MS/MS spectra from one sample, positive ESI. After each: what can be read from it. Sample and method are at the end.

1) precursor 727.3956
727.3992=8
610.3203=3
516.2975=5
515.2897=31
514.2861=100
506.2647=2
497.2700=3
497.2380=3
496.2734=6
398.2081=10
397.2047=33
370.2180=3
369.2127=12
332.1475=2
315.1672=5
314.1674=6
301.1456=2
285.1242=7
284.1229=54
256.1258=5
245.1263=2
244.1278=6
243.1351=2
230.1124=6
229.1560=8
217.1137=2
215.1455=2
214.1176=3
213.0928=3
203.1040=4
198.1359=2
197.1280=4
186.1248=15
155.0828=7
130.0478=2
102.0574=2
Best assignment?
Tentative composition C32H55N8O11+. Eluted at 193 s.
Fragment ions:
  155.0828 C7H11N2O2+
  186.1248 C8H16N3O2+
  256.1258 C6H18N5O6+
  727.3992 precursor

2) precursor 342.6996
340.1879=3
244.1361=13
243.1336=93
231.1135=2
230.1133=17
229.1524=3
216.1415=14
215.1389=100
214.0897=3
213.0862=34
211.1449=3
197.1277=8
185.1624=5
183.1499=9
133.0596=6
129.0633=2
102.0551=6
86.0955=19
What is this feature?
Low-mass fragments fit 102.0551 C4H8NO2+, 86.0955 C5H12N+. Eluted at 194 s.

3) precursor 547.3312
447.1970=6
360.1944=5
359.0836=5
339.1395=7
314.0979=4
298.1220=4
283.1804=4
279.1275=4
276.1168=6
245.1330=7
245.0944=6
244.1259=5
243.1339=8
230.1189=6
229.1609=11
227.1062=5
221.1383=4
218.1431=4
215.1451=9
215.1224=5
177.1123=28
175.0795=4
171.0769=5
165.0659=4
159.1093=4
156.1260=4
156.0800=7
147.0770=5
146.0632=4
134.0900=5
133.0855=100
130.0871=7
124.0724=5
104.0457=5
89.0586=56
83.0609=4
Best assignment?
[M+H]+ of C24H50O13, probably dodecaethylene glycol, OCCOCCOCCOCCOCCOCCOCCOCCOCCOCCOCCOCCO. Eluted at 195 s.
Possible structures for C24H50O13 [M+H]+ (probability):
  dodecaethylene glycol, OCCOCCOCCOCCOCCOCCOCCOCCOCCOCCOCCOCCO: 0.82
  OCCOCCOCCOCCOCCOCCCCOCCOCCOCCOCCOCCOO: 0.06
  not listed: 0.12
Fragment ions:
  89.0586 C4H9O2+ from *CCOCCO
  133.0855 C6H13O3+ from *CCOCCOCCO
  177.1123 C8H17O4+ from *CCOCCOCCOCCO
  215.1451 C15H19O+
  221.1383 C10H21O5+ from *CCOCCOCCOCCOCCO
  227.1062 C15H15O2+
  229.1609 C16H21O+
  245.0944 C18H13O+
  245.1330 C19H17+

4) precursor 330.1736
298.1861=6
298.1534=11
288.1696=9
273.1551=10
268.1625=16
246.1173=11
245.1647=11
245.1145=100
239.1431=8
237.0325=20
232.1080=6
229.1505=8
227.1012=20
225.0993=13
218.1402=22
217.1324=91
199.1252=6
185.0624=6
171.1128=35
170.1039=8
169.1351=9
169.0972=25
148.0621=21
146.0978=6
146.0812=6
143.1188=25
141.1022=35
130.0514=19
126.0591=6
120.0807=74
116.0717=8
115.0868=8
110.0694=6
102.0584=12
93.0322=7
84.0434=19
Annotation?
Low-mass fragments fit 116.0717 C5H10NO2+, 115.0868 C5H11N2O+. Eluted at 195 s.

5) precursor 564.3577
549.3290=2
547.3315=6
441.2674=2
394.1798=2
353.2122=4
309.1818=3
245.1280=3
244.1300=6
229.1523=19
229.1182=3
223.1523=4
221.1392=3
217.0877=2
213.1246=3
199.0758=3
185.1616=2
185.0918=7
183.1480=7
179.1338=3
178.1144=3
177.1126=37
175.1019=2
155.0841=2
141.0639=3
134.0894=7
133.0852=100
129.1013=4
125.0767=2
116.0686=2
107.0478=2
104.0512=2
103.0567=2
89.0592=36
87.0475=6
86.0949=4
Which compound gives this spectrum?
[M+NH4]+ of C24H50O13, probably dodecaethylene glycol, OCCOCCOCCOCCOCCOCCOCCOCCOCCOCCOCCOCCO. Eluted at 196 s.
Possible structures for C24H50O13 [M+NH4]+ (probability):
  dodecaethylene glycol, OCCOCCOCCOCCOCCOCCOCCOCCOCCOCCOCCOCCO: 0.90
  not listed: 0.10
Fragment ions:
  89.0592 C4H9O2+ from *CCOCCO
  133.0852 C6H13O3+ from *CCOCCOCCO
  177.1126 C8H17O4+ from *CCOCCOCCOCCO
  547.3315 C24H51O13+ loss of NH3

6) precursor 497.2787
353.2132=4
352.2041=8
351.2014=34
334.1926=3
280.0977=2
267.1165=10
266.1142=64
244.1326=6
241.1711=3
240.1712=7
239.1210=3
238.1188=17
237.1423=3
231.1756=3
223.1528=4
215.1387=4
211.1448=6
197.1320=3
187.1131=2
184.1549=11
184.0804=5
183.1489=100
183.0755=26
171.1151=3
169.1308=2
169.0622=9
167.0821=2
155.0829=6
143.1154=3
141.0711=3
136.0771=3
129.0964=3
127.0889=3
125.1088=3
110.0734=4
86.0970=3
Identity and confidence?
Likely formula C23H37N5O7 ([M+H]+, ion C23H38N5O7+). Likely class: Polypeptides. The selected precursor is its M+1 isotope peak. Eluted at 197 s.

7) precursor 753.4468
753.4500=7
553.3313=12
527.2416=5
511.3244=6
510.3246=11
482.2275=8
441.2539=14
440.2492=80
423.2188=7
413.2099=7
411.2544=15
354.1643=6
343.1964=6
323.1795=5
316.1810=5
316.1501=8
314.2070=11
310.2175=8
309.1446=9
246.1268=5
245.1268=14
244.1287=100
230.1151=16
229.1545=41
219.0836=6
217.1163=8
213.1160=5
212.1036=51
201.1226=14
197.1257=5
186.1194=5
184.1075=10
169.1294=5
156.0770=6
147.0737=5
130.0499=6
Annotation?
Likely formula C35H60N8O10 ([M+H]+, ion C35H61N8O10+). Eluted at 197 s.
Fragment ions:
  130.0499 C5H8NO3+
  156.0770 C6H10N3O2+
  184.1075 C8H14N3O2+
  212.1036 C9H14N3O3+
  246.1268 C18H16N+
  482.2275 C21H32N5O8+
  527.2416 C22H35N6O9+
  753.4500 precursor

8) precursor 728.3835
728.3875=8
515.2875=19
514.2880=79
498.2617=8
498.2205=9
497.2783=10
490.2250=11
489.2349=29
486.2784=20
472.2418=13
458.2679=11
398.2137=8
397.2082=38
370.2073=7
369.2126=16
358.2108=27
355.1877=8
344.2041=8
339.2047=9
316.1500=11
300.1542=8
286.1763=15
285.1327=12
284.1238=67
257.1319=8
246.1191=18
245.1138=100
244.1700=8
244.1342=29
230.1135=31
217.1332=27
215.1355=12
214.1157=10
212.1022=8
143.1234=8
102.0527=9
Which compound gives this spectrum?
Tentative composition C32H54N7O12+. Eluted at 197 s.
Fragment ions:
  212.1022 C9H14N3O3+
  217.1332 C13H17N2O+
  244.1700 C16H22NO+
  728.3875 precursor

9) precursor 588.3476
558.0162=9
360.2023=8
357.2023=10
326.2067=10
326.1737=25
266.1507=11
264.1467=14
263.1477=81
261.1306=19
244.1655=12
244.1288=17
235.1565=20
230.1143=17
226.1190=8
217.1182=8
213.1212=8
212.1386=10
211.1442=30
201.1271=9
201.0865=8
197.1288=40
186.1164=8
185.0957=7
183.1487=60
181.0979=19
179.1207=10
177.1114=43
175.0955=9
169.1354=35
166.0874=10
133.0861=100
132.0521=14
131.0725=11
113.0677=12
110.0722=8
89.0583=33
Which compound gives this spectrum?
Low-mass fragments fit 169.1354 C9H17N2O+, 89.0583 C4H9O2+. Eluted at 199 s.

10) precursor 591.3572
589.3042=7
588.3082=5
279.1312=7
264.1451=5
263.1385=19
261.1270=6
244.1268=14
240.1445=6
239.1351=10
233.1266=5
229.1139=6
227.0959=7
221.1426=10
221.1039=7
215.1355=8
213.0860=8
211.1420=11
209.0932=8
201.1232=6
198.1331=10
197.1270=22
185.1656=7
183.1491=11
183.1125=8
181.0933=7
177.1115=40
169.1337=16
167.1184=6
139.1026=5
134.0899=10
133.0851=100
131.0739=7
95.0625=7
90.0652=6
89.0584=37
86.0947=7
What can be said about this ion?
[M+H]+ of C26H54O14, probably HO-PEG13-OH, OCCOCCOCCOCCOCCOCCOCCOCCOCCOCCOCCOCCOCCO. Eluted at 199 s.
Possible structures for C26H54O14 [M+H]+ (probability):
  HO-PEG13-OH, OCCOCCOCCOCCOCCOCCOCCOCCOCCOCCOCCOCCOCCO: 0.85
  not listed: 0.15
Fragment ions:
  89.0584 C4H9O2+ from *CCOCCO
  133.0851 C6H13O3+ from *CCOCCOCCO
  177.1115 C8H17O4+ from *CCOCCOCCOCCO
  221.1039 C9H17O6+
  261.1270 C19H17O+

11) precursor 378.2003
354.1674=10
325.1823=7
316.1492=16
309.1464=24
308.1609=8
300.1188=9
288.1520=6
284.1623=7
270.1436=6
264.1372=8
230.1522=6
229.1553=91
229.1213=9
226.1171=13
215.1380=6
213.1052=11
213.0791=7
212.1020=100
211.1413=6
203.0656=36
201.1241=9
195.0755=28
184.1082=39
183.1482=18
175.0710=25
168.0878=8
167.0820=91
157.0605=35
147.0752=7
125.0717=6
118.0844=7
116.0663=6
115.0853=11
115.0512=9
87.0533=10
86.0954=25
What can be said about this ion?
Reads as magnesium adduct ion (MgC18H30N2O5+). Eluted at 200 s.

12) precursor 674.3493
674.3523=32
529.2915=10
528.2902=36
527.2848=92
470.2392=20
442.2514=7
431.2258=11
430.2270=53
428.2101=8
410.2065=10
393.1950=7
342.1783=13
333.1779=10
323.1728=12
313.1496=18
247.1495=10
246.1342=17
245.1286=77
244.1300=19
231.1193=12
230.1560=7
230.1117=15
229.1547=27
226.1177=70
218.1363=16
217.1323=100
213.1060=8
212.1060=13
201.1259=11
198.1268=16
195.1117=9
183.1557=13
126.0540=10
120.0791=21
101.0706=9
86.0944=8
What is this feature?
Likely CC(C)C(NC(=O)C(CO)NC(=O)C(CCC(N)=O)NC(=O)C1CCCN1C(=O)C1CCCN1C(=O)C(N)Cc1ccccc1)C(=O)O or a close isomer (C32H47N7O9, [M+H]+). Likely class: Polypeptides. Eluted at 201 s.
Possible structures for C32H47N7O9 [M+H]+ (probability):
  CC(C)C(NC(=O)C(CO)NC(=O)C(CCC(N)=O)NC(=O)C1CCCN1C(=O)C1CCCN1C(=O)C(N)Cc1ccccc1)C(=O)O: 0.72
  not listed: 0.28
Fragment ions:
  101.0706 C4H9N2O+
  120.0791 C8H10N+
  195.1117 C10H15N2O2+
  198.1268 C14H16N+
  212.1060 C14H14NO+
  217.1323 C13H17N2O+
  226.1177 C10H16N3O3+
  229.1547 C11H21N2O3+
  245.1286 C14H17N2O2+
  674.3523 precursor

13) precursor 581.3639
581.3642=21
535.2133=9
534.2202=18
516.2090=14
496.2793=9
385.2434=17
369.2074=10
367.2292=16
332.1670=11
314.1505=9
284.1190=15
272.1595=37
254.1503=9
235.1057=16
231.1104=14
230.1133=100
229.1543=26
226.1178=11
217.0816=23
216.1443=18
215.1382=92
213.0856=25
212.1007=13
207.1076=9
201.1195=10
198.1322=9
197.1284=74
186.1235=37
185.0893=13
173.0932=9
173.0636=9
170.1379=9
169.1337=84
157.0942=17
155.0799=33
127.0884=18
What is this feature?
[M+H]+ of C28H48N6O7; a weak lead is CC(C)CC(NC(=O)C(NC(=O)C1CCCN1)C(C)C)C(=O)NCC(=O)N1CCCC1C(=O)NC(C(=O)O)C(C)C or something close to it. Eluted at 201 s.
Possible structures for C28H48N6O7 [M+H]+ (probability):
  CC(C)CC(NC(=O)C(NC(=O)C1CCCN1)C(C)C)C(=O)NCC(=O)N1CCCC1C(=O)NC(C(=O)O)C(C)C: 0.41
  not listed: 0.59
Fragment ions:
  127.0884 C6H11N2O+
  169.1337 C9H17N2O+
  173.0932 C7H13N2O3+
  186.1235 C8H16N3O2+
  197.1284 C10H17N2O2+
  207.1076 C6H15N4O4+
  213.0856 C9H13N2O4+
  215.1382 C10H19N2O3+
  226.1178 C10H16N3O3+
  229.1543 C11H21N2O3+
  230.1133 C9H16N3O4+
  254.1503 C12H20N3O3+
  332.1670 C15H26NO7+
  367.2292 C13H31N6O6+
  369.2074 C12H29N6O7+
  496.2793 C23H38N5O7+ loss of C5H11N
  581.3642 precursor

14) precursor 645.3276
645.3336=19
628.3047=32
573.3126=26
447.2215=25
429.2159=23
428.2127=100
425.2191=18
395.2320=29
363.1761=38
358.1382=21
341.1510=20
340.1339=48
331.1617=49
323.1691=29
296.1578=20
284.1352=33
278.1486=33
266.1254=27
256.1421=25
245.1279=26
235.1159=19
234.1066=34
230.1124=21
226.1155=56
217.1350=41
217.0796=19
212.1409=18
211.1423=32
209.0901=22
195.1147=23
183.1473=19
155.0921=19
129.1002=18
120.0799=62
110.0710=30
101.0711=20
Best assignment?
Mass differences fit NH3 to 628.3047. Low-mass fragments fit 101.0711 C4H9N2O+. Formula candidates: C36H45N4O7+, score 0.16. Eluted at 203 s.

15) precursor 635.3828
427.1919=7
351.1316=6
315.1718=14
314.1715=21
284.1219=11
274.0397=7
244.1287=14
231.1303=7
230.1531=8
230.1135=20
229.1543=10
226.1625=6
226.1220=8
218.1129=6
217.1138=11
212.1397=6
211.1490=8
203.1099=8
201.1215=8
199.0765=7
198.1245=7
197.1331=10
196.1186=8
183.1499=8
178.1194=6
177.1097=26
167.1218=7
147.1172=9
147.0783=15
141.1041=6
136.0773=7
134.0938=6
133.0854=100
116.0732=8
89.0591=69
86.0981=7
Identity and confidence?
[M+H]+ of C28H58O15, probably HO-PEG14-OH, OCCOCCOCCOCCOCCOCCOCCOCCOCCOCCOCCOCCOCCOCCO. Eluted at 204 s.
Possible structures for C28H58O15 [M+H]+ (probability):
  HO-PEG14-OH, OCCOCCOCCOCCOCCOCCOCCOCCOCCOCCOCCOCCOCCOCCO: 0.84
  not listed: 0.16
Fragment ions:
  89.0591 C4H9O2+ from *CCOCCO
  133.0854 C6H13O3+ from *CCOCCOCCO
  147.1172 C11H15+
  197.1331 C15H17+
  199.0765 C13H11O2+
  211.1490 C16H19+
  315.1718 C23H23O+

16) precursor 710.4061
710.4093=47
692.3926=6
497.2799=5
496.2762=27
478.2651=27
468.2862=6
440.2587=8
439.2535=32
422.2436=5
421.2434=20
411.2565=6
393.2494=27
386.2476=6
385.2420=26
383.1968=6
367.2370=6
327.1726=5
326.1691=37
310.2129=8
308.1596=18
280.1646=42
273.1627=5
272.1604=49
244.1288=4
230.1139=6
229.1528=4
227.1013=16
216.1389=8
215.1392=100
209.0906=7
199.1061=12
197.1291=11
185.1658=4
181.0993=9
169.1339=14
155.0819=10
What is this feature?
[M+H]+ of C33H55N7O10; a weak lead is CC(C)CC(NC(=O)C(NC(=O)C1CCCN1C(=O)C(N)CCC(=O)O)C(C)C)C(=O)NCC(=O)N1CCCC1C(=O)NC(C(=O)O)C(C)C or something close to it. Likely class: Polypeptides. Eluted at 205 s.
Possible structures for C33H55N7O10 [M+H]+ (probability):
  CC(C)CC(NC(=O)C(NC(=O)C1CCCN1C(=O)C(N)CCC(=O)O)C(C)C)C(=O)NCC(=O)N1CCCC1C(=O)NC(C(=O)O)C(C)C: 0.66
  not listed: 0.34
Fragment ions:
  155.0819 C7H11N2O2+
  169.1339 C9H17N2O+
  181.0993 C14H13+
  185.1658 C10H21N2O+
  197.1291 C10H17N2O2+
  215.1392 C10H19N2O3+
  216.1389 C14H18NO+
  229.1528 C11H21N2O3+
  692.3926 C33H54N7O9+ loss of H2O
  710.4093 precursor

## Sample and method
Acquired on: maXis
Sample metadata: treatment: Leucochoic acid; time: 6 h; setting: bioreactor
Title: Bile Acid Bioreactor Samples
